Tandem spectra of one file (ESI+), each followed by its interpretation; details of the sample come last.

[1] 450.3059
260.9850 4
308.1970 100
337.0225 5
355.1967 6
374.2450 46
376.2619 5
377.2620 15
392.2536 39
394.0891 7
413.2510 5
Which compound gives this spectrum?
Formula: undetermined. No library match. Retention 584 s.

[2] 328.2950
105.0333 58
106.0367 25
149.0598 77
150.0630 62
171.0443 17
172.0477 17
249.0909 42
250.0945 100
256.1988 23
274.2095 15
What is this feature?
Formula: undetermined. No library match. Retention 589 s.

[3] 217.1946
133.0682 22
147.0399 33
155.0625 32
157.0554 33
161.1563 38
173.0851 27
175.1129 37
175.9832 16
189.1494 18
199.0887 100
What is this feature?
Composition C16H25+; not identified further. This scan alone may not settle the call. Some main peaks are unassigned, so the spectrum may be mixed. Retention 594 s.

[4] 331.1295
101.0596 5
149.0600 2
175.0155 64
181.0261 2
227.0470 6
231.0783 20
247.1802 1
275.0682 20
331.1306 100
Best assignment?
Neutral losses: C4H8 to 275.0682. Main product ions: 275.0682 C11H16O6P+, 231.0783 C10H16O4P+, 175.0155 C6H8O4P+. Tentative composition C15H24O6P+. Confidence 0.50. Retention 605 s.
Chance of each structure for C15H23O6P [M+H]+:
  CCCCOP(=O)(OCC1(CO)COC1)Oc1ccccc1 (in silico), p=0.15
  something else, p=0.85

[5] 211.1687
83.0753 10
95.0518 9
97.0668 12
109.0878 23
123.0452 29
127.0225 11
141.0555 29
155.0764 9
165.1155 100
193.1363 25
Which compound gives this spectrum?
Composition C13H23O2+; not identified further. This scan alone may not settle the call. Some main peaks are unassigned, so the spectrum may be mixed. Retention 616 s.

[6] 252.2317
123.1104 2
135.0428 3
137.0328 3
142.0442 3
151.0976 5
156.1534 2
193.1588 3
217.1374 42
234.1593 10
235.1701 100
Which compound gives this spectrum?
Composition C16H30NO+; not identified further. This scan alone may not settle the call. Some main peaks are unassigned, so the spectrum may be mixed. Retention 625 s.

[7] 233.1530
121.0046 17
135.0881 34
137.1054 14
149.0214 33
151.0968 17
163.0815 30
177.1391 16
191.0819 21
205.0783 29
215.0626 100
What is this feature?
Composition C15H21O2+; not identified further. This scan alone may not settle the call. Some main peaks are unassigned, so the spectrum may be mixed. Retention 634 s.

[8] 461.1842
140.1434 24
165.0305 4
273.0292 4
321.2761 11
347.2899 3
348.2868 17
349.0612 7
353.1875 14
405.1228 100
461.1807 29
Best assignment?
Neutral losses: C4H8 to 405.1228. By mass alone: 140.1434 C9H18N+. Formula candidates: C22H29N4O5S+, score 0.11. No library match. Retention 636 s.

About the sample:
Organism or sample type: Homo sapiens
MS platform: LTQ Orbitrap Velos
Preparation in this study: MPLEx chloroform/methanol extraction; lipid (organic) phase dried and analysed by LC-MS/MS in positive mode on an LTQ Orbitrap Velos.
Treatment: MERS-CoV delta35 mutant infection
Time: 18 hours
Material: Calu-3 2B4 cells
Method: lipidomics, positive mode
Data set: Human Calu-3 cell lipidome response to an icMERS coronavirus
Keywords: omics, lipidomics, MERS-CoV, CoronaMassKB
